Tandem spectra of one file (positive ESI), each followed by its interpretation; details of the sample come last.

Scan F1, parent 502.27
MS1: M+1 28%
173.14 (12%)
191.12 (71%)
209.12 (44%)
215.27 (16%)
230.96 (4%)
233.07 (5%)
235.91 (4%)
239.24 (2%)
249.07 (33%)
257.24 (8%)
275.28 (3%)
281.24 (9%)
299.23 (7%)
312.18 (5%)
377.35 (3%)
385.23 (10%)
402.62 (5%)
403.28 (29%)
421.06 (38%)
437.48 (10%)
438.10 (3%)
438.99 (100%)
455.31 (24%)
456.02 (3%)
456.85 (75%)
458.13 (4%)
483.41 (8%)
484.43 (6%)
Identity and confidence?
Tentative composition C25H36N5O6+. The call may need more than this one scan. It comes off at 1568 s. CE 35.

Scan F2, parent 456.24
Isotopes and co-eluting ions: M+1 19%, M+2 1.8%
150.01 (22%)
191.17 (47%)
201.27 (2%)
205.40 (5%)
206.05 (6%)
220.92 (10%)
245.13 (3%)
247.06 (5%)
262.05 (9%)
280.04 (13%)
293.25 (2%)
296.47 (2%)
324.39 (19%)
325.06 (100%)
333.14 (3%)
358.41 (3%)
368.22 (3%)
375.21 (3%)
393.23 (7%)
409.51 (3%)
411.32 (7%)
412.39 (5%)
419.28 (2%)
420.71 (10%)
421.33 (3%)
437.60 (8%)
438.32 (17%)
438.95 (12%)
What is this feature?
Tentative composition C19H38NO11+. The call may need more than this one scan. It comes off at 1664 s. CE 35.

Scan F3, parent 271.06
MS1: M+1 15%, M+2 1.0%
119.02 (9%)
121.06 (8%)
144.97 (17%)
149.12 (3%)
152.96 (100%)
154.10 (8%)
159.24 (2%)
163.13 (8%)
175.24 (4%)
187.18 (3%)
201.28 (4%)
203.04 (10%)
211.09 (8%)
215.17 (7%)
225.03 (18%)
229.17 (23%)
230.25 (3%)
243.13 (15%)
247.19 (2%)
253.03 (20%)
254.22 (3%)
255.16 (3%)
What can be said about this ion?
Tentative composition C15H11O5+. The call may need more than this one scan. It comes off at 1946 s. CE 35.

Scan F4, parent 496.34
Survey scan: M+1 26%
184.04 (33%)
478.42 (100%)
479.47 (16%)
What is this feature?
Tentative composition C24H51NO7P+. The call may need more than this one scan. It comes off at 2207 s. CE 35.

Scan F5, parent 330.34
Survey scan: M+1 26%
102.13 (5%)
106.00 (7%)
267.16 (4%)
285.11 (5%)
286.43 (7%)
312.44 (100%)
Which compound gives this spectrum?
Tentative composition C20H44NO2+. The call may need more than this one scan. It comes off at 2296 s. CE 35.

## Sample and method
Listed for the study as a whole: Medicago truncatula, blank sample
Mass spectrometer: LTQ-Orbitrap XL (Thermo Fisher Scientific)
This injection: cultivar: Jemalong A17; organism: Medicago truncatula; tissue: shoot; treatment: Unlabeled
Data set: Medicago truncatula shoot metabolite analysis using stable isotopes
